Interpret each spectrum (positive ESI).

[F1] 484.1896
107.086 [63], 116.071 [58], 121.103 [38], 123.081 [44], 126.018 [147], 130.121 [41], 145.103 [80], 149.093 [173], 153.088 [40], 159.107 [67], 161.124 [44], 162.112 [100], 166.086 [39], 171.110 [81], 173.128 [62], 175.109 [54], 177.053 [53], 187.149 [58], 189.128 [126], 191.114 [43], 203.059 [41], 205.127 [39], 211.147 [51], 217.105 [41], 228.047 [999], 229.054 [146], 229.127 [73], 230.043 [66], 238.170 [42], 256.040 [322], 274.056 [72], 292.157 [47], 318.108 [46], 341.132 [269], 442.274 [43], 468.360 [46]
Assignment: Fragments with one fitting formula: 126.018 C5H4NO3+, 116.071 C5H10NO2+, 107.086 C8H11+. tR 5.9 min.

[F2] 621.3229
230.042 [999] (C9H10O7+•), 231.044 [157], 291.939 [23], 393.969 [27], 413.267 [255], 413.974 [22], 414.271 [82], 415.970 [44], 475.999 [25], 477.991 [60], 540.007 [214], 541.006 [30], 558.012 [36], 621.323 [157] (precursor)
Assignment: Best ion formula, uncertain: C31H50NaO11+. (p = 0.57). tR 6.1 min.

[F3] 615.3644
162.054 [378] (C9H8NO2+), 163.058 [30], 190.049 [283] (C10H8NO3+), 191.048 [35], 208.060 [999] (C10H10NO4+), 209.064 [80], 247.171 [21], 355.264 [303] (C24H35O2+), 356.265 [69]
Assignment: Best ion formula, uncertain: C34H51N2O8+. Class: Steroids and steroid derivatives. (p = 0.65). tR 6.1 min.

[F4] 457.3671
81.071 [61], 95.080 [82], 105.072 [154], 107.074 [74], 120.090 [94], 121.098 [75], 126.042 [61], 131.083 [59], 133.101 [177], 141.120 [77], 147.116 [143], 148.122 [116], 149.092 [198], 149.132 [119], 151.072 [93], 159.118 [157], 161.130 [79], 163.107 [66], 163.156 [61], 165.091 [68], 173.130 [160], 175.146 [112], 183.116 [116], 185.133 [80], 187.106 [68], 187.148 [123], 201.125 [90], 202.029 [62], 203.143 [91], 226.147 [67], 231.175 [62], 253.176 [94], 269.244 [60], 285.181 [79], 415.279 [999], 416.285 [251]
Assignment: The ion is C30H49O3+. Some main peaks are unassigned, so the spectrum may be mixed. tR 6.2 min.

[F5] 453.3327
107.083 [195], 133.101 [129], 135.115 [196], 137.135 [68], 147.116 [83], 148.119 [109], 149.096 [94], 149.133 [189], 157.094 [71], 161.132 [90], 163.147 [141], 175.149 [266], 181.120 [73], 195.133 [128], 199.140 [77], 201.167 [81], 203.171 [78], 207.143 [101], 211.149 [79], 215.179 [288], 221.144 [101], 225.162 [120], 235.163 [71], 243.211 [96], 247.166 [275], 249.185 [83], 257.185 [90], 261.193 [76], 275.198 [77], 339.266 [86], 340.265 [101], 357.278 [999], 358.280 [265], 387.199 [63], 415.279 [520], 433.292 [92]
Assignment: Fragments with one fitting formula: 161.132 C12H17+, 149.133 C11H17+, 149.096 C10H13O+, 147.116 C11H15+, 133.101 C10H13+. tR 6.2 min.

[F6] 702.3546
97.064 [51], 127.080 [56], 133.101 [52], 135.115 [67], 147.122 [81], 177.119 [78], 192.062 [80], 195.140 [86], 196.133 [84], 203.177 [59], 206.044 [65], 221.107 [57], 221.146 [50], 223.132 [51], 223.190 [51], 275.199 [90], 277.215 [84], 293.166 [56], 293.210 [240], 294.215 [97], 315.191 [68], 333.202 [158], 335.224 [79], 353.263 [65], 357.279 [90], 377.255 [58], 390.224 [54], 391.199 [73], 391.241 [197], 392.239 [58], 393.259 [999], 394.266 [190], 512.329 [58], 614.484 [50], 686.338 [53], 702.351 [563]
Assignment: Fragments with one fitting formula: 133.101 C10H13+. tR 6.3 min.

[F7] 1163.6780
146.061 [49] (C9H8NO+), 174.056 [54], 192.065 [999] (C10H10NO3+), 193.070 [117], 355.264 [104] (C24H35O2+), 356.272 [29], 373.277 [35], 546.317 [31], 561.371 [62], 564.330 [87], 565.331 [26], 579.376 [66], 580.379 [43], 582.344 [194], 583.345 [112]
Assignment: C68H95N2O14+; most likely C34H47NO7 as [2M+H]+. No structure assigned. Class: Steroids and steroid derivatives. This ion alone may not settle the call. (p = 0.89). tR 6.3 min.

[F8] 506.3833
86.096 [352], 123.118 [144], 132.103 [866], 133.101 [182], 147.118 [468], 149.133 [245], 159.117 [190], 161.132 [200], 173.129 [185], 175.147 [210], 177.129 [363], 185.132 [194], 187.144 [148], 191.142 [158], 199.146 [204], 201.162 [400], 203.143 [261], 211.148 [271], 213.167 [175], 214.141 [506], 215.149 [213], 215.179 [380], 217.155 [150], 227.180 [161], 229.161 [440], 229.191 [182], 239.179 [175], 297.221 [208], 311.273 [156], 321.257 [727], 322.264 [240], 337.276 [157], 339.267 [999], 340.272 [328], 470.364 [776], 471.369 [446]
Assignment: Neutral losses: 2 H2O to 470.364. Fragments with one fitting formula: 161.132 C12H17+, 159.117 C12H15+, 133.101 C10H13+, 86.096 C5H12N+. Often a marker: 86.096 (leucine or isoleucine immonium); isomers are possible. tR 6.4 min.

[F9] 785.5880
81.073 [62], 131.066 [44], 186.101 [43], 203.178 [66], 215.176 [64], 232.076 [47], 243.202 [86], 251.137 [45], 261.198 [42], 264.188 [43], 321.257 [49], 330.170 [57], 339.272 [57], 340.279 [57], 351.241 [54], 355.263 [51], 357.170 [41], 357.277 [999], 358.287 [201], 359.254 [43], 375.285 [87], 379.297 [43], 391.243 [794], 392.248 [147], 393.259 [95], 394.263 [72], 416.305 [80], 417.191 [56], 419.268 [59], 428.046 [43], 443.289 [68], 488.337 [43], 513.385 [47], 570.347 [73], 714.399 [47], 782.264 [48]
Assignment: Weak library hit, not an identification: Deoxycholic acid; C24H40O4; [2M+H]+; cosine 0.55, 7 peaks. tR 6.5 min.

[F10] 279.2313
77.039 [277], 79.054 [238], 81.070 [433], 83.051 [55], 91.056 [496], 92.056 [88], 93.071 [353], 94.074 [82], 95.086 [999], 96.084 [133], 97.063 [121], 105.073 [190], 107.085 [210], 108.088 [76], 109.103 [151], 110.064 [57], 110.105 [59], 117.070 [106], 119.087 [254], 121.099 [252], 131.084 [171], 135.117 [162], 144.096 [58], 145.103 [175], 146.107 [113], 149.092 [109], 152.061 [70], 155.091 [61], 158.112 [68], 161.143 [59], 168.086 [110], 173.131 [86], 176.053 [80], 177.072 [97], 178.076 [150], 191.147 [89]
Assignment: Fragments with one fitting formula: 135.117 C10H15+, 107.085 C8H11+, 95.086 C7H11+, 81.070 C6H9+, 79.054 C6H7+, 77.039 C6H5+. tR 6.8 min.

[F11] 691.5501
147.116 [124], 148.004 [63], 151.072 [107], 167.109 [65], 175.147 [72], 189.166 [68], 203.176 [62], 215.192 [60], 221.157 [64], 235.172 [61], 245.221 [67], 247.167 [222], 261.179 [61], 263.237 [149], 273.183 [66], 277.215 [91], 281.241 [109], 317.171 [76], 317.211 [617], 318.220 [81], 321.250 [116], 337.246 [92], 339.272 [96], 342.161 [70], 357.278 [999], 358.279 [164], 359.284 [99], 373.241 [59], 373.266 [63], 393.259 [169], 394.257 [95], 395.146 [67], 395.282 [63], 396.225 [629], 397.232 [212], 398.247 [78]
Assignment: Fragments with one fitting formula: 147.116 C11H15+. tR 6.9 min.

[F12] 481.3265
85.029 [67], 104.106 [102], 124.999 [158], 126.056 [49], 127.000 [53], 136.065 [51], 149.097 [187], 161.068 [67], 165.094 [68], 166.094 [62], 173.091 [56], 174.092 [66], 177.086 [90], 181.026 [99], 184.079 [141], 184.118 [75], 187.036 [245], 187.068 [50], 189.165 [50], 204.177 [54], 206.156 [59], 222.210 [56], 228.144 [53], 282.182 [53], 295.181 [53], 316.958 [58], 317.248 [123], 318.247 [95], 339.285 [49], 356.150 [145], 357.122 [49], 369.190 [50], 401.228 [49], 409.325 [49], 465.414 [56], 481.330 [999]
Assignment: Fragments with one fitting formula: 173.091 C7H13N2O3+, 149.097 C10H13O+, 104.106 C5H14NO+, 85.029 C4H5O2+. Often a marker: 104.106 (choline); isomers are possible. tR 7.0 min.

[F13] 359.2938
79.055 [85] (C6H7+), 81.069 [256] (C6H9+), 91.055 [173] (C7H7+), 93.069 [369] (C7H9+), 95.086 [462] (C7H11+), 96.090 [74], 97.066 [80], 105.071 [376], 107.084 [533], 109.101 [445] (C8H13+), 119.090 [197], 121.100 [608] (C9H13+), 122.104 [76], 123.118 [135], 131.090 [92], 133.100 [495] (C10H13+), 135.080 [87] (C9H11O+), 135.118 [999] (C10H15+), 145.103 [356], 147.116 [267] (C11H15+), 148.120 [114], 149.132 [522] (C11H17+), 159.118 [185], 161.130 [250], 163.111 [97] (C11H15O+), 163.146 [267], 165.163 [73] (C12H21+), 173.129 [175], 175.147 [200] (C13H19+), 177.129 [138], 185.133 [87], 187.147 [159] (C14H19+), 189.163 [150] (C14H21+), 199.140 [89], 211.148 [94], 215.178 [157] (C16H23+)
Assignment: [M+H-H2O]+ of C24H40O3; best candidate, uncertain: Lithocholic acid, CC(CCC(=O)O)C1CCC2C3CCC4CC(O)CCC4(C)C3CCC12C. Class: Steroids and steroid derivatives. (p = 0.58). tR 7.1 min.
Chance of each structure for C24H40O3 [M+H-H2O]+: Lithocholic acid, CC(CCC(=O)O)C1CCC2C3CCC4CC(O)CCC4(C)C3CCC12C, p=58%; CC(CCC(=O)O)C1CCC2C3CCC4CCCC(O)C4(C)C3CCC12C, p=4%; 7alpha-Hydroxy-5beta-cholan-24-oic Acid, CC(CCC(=O)O)C1CCC2C3C(O)CC4CCCCC4(C)C3CCC12C, p=3%; not listed, p=35%

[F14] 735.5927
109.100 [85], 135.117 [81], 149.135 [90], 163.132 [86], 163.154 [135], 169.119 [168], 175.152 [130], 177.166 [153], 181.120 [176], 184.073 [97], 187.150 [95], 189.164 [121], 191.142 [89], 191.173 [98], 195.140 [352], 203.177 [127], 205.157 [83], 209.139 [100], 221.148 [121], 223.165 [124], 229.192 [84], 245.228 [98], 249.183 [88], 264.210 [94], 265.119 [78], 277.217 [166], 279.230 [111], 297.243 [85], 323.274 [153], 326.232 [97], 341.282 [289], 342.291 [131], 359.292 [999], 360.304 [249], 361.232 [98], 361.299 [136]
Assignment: The ion is C48H79O5+. This ion alone may not settle the call. tR 7.2 min.

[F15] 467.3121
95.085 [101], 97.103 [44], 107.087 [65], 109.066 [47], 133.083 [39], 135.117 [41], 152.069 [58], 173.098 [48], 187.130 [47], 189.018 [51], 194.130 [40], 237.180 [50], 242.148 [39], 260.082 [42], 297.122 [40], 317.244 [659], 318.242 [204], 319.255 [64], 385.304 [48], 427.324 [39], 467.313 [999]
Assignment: Fragments with one fitting formula: 135.117 C10H15+, 95.085 C7H11+. tR 7.3 min.

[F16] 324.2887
77.039 [114] (C6H5+), 79.057 [239], 81.070 [609] (C6H9+), 83.051 [62], 91.054 [551] (C7H7+), 93.070 [474] (C7H9+), 94.074 [125], 95.085 [999] (C7H11+), 96.089 [84], 97.066 [255], 97.105 [56], 98.061 [376], 105.070 [548] (C8H9+), 106.076 [56], 107.086 [274] (C8H11+), 109.057 [57], 109.099 [537], 110.105 [61], 111.080 [63] (C7H11O+), 112.076 [67] (C6H10NO+), 119.082 [105], 120.092 [55], 121.098 [89], 123.119 [131], 125.101 [113], 133.100 [187] (C10H13+), 134.114 [58], 135.118 [80], 138.136 [63], 147.119 [160], 161.129 [56], 175.148 [90] (C13H19+), 182.151 [56], 293.212 [221], 294.217 [58], 306.277 [307] (C20H36NO+ (loss of H2O))
Assignment: C20H38NO2+; most likely C20H37NO2 as [M+H]+. No structure assigned. (p = 0.81). tR 7.4 min.

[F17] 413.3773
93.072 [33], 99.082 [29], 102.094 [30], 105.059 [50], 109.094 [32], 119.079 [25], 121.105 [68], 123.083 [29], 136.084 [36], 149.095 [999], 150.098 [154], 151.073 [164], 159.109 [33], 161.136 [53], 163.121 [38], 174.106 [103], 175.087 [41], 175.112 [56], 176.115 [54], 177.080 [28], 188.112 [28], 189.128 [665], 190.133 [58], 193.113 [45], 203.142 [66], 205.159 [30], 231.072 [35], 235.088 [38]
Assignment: Formula candidates: C29H49O+ (37% of fragment height). Assuming C29H49O+: assigned ions: 203.142 C14H19O+, 189.128 C13H17O+, 175.112 C12H15O+, 149.095 C10H13O+. tR 8.2 min.

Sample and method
Organism: Mus musculus
Mass spectrometer: maXis
Preparation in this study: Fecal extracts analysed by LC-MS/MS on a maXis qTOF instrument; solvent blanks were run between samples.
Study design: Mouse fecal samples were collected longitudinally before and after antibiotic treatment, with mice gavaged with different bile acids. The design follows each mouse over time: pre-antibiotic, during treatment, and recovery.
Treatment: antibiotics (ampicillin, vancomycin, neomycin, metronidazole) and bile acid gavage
Time: before antibiotics
Material: feces
Method: maXis qTOF, LC-MS/MS
Dataset: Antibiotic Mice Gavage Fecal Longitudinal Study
